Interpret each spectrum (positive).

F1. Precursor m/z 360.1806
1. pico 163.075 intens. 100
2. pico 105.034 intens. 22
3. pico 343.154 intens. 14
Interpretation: [M+NH4]+ of C20H22O5; a weak lead is Di(propylene glycol) dibenzoate, CC(COCC(C)OC(=O)c1ccccc1)OC(=O)c1ccccc1 or something close to it. RT = 1.0 min.
Annotated peaks: 343.154 C20H23O5+; 163.075 C10H11O2+; 105.034 C7H5O+
Candidates for C20H22O5 [M+NH4]+, with the chance of each: Di(propylene glycol) dibenzoate, CC(COCC(C)OC(=O)c1ccccc1)OC(=O)c1ccccc1 (40%); 3-(3-benzoyloxypropoxy)propyl benzoate, O=C(OCCCOCCCOC(=O)c1ccccc1)c1ccccc1 (8%); 2-(2-benzoyloxypropoxy)propyl benzoate, CC(COC(=O)c1ccccc1)OCC(C)OC(=O)c1ccccc1 (4%); 2-(1-benzoyloxypropan-2-yloxy)propyl benzoate, CC(COC(=O)c1ccccc1)OC(C)COC(=O)c1ccccc1 (3%); none of these (45%)

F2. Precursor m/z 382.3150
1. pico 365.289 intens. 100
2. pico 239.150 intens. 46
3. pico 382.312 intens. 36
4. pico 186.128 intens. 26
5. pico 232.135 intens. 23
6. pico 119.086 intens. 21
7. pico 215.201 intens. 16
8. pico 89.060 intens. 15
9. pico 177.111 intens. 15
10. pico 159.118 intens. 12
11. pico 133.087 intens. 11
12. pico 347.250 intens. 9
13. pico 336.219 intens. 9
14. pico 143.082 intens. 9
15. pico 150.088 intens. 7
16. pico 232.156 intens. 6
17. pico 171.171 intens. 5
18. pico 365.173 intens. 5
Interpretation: C19H44NO6+; most likely C19H40O6 as [M+NH4]+. No structure assigned. Class: Organooxygen compounds. This scan alone may not settle the call. RT = 1.0 min.
Annotated peaks: 382.312 C19H44NO6+ precursor; 365.289 C19H41O6+; 239.150 C10H23O6+; 159.118 C12H15+; 119.086 C9H11+; 89.060 C4H9O2+
Candidates for C19H40O6 [M+NH4]+, with the chance of each: CC(C)CCCCCCOCCOCCOCCOCCOCCO (8%); 3,6,9,12,15-Pentaoxatetracosan-1-ol, CCCCCCCCCOCCOCCOCCOCCOCCO (5%); CCC(C)CCCCCOCCOCCOCCOCCOCCO (5%); none of these (82%)

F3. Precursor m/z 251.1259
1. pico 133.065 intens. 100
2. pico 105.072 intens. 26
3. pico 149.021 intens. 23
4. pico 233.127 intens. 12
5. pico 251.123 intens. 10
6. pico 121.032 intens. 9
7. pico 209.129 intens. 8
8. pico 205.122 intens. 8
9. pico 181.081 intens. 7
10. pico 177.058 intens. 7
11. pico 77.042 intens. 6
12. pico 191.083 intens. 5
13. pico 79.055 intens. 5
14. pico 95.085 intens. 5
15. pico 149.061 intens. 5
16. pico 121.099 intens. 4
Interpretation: Tentative composition C14H19O4+. The call may need more than this one scan. RT = 1.0 min.
Annotated peaks: 205.122 C13H17O2+; 149.061 C9H9O2+; 133.065 C9H9O+; 95.085 C7H11+; 79.055 C6H7+
Candidates for C14H18O4 [M+H]+, with the chance of each: Dipropyl phthalate, CCCOC(=O)c1ccccc1C(=O)OCCC (8%); 2-O-butyl 1-O-ethyl benzene-1,2-dicarboxylate, CCCCOC(=O)c1ccccc1C(=O)OCC (4%); none of these (88%)

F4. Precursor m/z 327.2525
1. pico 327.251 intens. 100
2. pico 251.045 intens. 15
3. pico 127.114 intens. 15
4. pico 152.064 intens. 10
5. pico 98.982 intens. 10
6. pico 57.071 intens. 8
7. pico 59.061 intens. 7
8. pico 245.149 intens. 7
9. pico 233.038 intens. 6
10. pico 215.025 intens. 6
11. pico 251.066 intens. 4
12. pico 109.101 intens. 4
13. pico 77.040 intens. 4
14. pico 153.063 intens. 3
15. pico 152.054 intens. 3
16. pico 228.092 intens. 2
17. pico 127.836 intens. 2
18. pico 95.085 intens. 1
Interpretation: Low-mass fragments fit 109.101 C8H13+, 95.085 C7H11+, 59.061 C2H7N2+, 57.071 C4H9+. RT = 1.0 min

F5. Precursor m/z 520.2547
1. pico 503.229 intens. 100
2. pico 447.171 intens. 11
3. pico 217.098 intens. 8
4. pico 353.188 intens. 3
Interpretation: Neutral losses: NH3 to 503.229. RT = 1.0 min

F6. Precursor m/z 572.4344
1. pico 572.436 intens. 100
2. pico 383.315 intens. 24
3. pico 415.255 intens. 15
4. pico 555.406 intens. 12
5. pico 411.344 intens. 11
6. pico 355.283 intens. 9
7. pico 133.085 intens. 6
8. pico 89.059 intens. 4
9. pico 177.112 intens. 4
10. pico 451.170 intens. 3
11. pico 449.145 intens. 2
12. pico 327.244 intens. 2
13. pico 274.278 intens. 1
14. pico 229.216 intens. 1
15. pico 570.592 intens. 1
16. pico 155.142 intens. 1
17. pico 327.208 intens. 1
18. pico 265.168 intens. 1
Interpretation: Neutral losses: NH3 to 555.406. Low-mass fragments fit 89.059 C4H9O2+. Possible markers: 89.059 (polyethylene glycol unit). RT = 1.0 min

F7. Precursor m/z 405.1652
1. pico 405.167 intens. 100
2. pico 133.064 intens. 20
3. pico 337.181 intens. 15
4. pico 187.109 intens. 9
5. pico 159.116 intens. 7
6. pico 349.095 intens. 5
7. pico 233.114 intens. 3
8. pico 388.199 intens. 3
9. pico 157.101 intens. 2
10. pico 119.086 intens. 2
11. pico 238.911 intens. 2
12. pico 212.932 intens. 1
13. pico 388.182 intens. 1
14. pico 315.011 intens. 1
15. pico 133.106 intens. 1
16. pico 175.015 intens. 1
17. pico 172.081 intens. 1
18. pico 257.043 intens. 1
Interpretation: Tentative composition C23H26NaO5+. This ion alone may not settle the call. RT = 1.1 min.
Annotated peaks: 405.167 C23H26NaO5+ precursor; 337.181 C22H25O3+; 233.114 C12H18NaO3+; 187.109 C11H16NaO+; 159.116 C12H15+; 157.101 C12H13+; 133.064 C9H9O+; 119.086 C9H11+

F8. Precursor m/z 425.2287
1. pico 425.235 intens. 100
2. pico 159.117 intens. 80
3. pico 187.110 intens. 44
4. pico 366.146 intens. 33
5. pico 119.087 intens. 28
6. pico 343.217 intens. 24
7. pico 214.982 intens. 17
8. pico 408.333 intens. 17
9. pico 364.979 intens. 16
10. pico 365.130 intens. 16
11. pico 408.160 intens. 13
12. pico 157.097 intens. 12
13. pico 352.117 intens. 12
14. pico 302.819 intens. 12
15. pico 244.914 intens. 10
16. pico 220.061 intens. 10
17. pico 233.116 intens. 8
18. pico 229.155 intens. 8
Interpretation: Low-mass fragments fit 159.117 C12H15+. RT = 1.1 min

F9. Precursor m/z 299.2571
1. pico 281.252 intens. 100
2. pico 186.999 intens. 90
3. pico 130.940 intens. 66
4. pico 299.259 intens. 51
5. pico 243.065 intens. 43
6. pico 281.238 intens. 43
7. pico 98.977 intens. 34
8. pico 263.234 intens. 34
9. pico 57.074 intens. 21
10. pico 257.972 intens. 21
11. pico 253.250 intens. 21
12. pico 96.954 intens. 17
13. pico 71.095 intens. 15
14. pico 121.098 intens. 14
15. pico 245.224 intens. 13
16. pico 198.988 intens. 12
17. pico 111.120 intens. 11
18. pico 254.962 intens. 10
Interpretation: Composition C18H35O3+; not identified further. This scan alone may not settle the call. Some main peaks are unassigned, so the spectrum may be mixed. RT = 1.1 min

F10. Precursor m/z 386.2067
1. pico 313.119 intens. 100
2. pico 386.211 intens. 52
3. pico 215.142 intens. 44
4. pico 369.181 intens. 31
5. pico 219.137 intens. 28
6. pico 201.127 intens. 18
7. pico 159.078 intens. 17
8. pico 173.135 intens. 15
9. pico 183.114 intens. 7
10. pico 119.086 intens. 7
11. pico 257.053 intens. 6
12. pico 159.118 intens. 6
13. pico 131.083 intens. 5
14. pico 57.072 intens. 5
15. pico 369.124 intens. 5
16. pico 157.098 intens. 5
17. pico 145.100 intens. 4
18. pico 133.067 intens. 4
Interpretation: Neutral losses: NH3 to 369.181. Low-mass fragments fit 119.086 C9H11+. RT = 1.1 min

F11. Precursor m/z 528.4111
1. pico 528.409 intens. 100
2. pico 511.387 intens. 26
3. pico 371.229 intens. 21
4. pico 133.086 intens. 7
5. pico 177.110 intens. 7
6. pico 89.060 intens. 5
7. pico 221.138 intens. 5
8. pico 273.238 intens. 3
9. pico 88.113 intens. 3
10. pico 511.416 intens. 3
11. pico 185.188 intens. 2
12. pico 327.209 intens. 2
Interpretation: [M+NH4]+ of C26H54O9; a weak lead is CCCCCCCCCCOCCOCCOCCOCCOCCOCCOCCOCCO or something close to it. Class: Organooxygen compounds. RT = 1.1 min.
Annotated peaks: 528.409 C26H58NO9+ precursor; 511.387 C26H55O9+; 371.229 C16H35O9+; 221.138 C10H21O5+; 133.086 C6H13O3+; 89.060 C4H9O2+
Candidates for C26H54O9 [M+NH4]+, with the chance of each: CCCCCCCCCCOCCOCCOCCOCCOCCOCCOCCOCCO (56%); CC(C)CCCCCCCOCCOCCOCCOCCOCCOCCOCCOCCO (4%); CCCCCC(CCC)COCCOCCOCCOCCOCCOCCOCCOCCO (4%); none of these (36%)

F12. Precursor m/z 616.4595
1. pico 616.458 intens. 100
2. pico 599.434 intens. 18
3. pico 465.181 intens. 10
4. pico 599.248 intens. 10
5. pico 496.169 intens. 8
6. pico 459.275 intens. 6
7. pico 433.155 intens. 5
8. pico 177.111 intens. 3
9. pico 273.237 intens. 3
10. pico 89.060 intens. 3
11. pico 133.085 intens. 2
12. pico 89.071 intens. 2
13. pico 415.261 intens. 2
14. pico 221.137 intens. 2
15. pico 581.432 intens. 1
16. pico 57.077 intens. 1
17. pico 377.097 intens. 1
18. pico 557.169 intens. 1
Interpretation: Neutral losses: NH3 to 599.434. Low-mass fragments fit 89.071 C3H9N2O+, 89.060 C4H9O2+. RT = 1.1 min

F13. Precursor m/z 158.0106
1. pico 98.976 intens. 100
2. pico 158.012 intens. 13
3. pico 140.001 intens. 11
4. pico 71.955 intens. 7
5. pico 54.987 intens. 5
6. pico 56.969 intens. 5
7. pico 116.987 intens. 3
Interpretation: Reads as inorganic or metal-containing ion. RT = 1.1 min

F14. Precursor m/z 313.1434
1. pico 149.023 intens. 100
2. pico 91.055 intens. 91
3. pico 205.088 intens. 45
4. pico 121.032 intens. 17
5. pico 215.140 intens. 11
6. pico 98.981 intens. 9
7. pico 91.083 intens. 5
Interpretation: Likely Benzyl butyl phthalate, CCCCOC(=O)c1ccccc1C(=O)OCc1ccccc1 or a close isomer (C19H20O4, [M+H]+). Class: Benzene and substituted derivatives. This scan alone may not settle the call. RT = 1.1 min.
Annotated peaks: 149.023 C8H5O3+; 91.055 C7H7+
Candidates for C19H20O4 [M+H]+, with the chance of each: Benzyl butyl phthalate, CCCCOC(=O)c1ccccc1C(=O)OCc1ccccc1 (80%); none of these (20%)

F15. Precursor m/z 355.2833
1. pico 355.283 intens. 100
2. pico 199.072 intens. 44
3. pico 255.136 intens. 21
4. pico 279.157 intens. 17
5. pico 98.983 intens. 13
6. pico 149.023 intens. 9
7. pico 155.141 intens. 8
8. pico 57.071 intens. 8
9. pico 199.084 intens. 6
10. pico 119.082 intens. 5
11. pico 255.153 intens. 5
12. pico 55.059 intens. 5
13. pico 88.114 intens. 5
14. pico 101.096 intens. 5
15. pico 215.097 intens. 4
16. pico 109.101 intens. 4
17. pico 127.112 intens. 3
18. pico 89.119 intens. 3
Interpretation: Tentative composition C21H39O4+. The call may need more than this one scan. RT = 1.1 min

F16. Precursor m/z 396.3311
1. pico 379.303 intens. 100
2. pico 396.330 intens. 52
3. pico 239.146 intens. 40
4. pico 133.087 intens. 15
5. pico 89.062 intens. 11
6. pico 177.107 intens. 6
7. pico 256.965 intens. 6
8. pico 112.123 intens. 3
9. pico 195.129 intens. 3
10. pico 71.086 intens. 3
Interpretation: Tentative composition C20H46NO6+. The call may need more than this one scan. RT = 1.2 min.
Annotated peaks: 396.330 C20H46NO6+ precursor; 379.303 C20H43O6+
Candidates for C20H42O6 [M+NH4]+, with the chance of each: 2-[2-[2-[2-(2-decoxyethoxy)ethoxy]ethoxy]ethoxy]ethanol, CCCCCCCCCCOCCOCCOCCOCCOCCO (30%); CCCCC(C)CCCCOCCOCCOCCOCCOCCO (3%); none of these (67%)

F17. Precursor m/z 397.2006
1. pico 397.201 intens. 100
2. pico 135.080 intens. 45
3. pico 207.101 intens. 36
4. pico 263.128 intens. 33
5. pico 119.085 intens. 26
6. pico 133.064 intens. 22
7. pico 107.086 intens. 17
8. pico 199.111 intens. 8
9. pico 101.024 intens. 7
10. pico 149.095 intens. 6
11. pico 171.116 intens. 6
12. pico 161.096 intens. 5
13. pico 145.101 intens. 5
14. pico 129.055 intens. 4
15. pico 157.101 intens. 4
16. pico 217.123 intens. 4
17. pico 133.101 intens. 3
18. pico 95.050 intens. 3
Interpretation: Tentative composition C24H29O5+. RT = 1.2 min.
Annotated peaks: 397.201 C24H29O5+ precursor; 263.128 C15H19O4+; 217.123 C14H17O2+; 207.101 C12H15O3+; 199.111 C14H15O+; 171.116 C13H15+; 161.096 C11H13O+; 157.101 C12H13+; 149.095 C10H13O+; 145.101 C11H13+; 135.080 C9H11O+; 133.101 C10H13+; 133.064 C9H9O+; 129.055 C6H9O3+; 119.085 C9H11+; 107.086 C8H11+; 101.024 C4H5O3+
Candidates for C24H30O6 [M+H-H2O]+, with the chance of each: Dimethyldibenzylidene sorbitol, Cc1ccc(C2OC3COC(c4ccc(C)c(C)c4)OC3C(C(O)CO)O2)cc1C (10%); Cc1cc(C)cc(C2OC3COC(c4cc(C)cc(C)c4)OC3C(C(O)CO)O2)c1 (3%); none of these (87%)

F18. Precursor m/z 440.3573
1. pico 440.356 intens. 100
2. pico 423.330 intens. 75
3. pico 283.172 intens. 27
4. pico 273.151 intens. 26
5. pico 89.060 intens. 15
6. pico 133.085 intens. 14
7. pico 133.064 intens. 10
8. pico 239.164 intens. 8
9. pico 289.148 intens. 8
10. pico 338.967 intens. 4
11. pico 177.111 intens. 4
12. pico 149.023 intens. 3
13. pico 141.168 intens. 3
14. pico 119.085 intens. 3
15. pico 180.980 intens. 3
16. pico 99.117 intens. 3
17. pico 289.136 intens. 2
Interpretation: [M+NH4]+ of C22H46O7; a weak lead is CCCCCCCCCCOCCOCCOCCOCCOCCOCCO or something close to it. Class: Organooxygen compounds. RT = 1.2 min.
Annotated peaks: 440.356 C22H50NO7+ precursor; 423.330 C22H47O7+; 239.164 C14H23O3+; 133.085 C6H13O3+; 133.064 C9H9O+; 89.060 C4H9O2+
Candidates for C22H46O7 [M+NH4]+, with the chance of each: CCCCCCCCCCOCCOCCOCCOCCOCCOCCO (54%); CC(C)CCCCCCCOCCOCCOCCOCCOCCOCCO (4%); CCCCCC(CCC)COCCOCCOCCOCCOCCOCCO (3%); none of these (39%)

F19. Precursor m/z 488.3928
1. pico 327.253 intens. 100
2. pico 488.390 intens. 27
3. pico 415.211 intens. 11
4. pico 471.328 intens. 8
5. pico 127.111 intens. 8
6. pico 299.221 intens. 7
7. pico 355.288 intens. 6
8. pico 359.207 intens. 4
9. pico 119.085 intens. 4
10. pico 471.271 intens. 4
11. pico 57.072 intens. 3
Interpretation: Tentative composition C27H54NO6+. RT = 1.2 min.
Annotated peaks: 488.390 C27H54NO6+ precursor; 327.253 C19H35O4+; 299.221 C17H31O4+; 127.111 C8H15O+

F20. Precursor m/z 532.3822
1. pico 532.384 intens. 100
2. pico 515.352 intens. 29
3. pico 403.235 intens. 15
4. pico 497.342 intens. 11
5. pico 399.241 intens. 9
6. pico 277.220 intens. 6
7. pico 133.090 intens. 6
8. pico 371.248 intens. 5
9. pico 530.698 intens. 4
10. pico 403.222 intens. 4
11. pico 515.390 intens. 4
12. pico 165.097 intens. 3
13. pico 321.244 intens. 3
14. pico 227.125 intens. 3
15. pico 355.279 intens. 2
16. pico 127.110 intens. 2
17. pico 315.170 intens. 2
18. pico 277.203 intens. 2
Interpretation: Composition C28H54NO8+; not identified further. This scan alone may not settle the call. RT = 1.2 min

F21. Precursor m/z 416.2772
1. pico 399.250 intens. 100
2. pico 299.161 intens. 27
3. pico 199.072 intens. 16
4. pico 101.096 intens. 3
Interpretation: Tentative composition C18H43NO7P+. This ion alone may not settle the call. RT = 1.2 min.
Annotated peaks: 399.250 C18H40O7P+; 299.161 C12H28O6P+; 199.072 C6H16O5P+

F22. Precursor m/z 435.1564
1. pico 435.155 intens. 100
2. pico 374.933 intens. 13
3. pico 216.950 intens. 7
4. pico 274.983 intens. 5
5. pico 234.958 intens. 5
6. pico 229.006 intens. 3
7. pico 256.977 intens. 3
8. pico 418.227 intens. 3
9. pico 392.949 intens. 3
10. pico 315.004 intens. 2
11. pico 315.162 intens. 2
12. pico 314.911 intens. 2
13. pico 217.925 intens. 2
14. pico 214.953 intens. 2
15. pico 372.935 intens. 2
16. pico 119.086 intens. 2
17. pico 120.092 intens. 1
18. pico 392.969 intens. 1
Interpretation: Tentative composition C24H28KO5+. This ion alone may not settle the call. RT = 1.2 min

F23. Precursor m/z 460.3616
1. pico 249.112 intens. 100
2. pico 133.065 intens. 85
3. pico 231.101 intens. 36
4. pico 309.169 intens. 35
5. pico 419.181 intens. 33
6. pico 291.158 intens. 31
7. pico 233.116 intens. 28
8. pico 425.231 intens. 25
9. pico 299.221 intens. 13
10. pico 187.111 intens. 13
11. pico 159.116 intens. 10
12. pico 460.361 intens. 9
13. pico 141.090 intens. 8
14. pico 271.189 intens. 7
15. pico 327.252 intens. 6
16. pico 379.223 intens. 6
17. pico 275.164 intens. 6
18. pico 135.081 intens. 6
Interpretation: Composition C25H50NO6+; not identified further. This scan alone may not settle the call. RT = 1.2 min

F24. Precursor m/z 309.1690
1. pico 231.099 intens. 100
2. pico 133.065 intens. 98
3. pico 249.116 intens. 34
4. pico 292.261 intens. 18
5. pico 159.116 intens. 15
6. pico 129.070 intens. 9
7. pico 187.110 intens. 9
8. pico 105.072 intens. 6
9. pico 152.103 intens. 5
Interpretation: Tentative composition C17H25O5+. This scan alone may not settle the call. RT = 1.3 min

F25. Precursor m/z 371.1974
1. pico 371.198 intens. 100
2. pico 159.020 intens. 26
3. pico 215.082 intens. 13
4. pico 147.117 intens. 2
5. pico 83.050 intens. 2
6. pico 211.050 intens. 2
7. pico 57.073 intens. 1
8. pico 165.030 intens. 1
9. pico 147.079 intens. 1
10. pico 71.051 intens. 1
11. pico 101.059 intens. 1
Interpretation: Reads as metal adduct ion. RT = 1.3 min

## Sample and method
Run type: pooled QC
Method: positive mode
Study: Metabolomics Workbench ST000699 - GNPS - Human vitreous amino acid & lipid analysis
Tags: Metabolomics Workbench, ST000699, MS analysis
MassIVE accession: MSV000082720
